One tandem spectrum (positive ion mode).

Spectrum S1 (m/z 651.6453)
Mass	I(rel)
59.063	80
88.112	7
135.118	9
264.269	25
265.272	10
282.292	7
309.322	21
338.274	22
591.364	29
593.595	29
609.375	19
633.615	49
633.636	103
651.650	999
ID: Neutral losses: H2O to 633.636. Fragments with one fitting formula: 88.112 C5H14N+. RT 493 s.

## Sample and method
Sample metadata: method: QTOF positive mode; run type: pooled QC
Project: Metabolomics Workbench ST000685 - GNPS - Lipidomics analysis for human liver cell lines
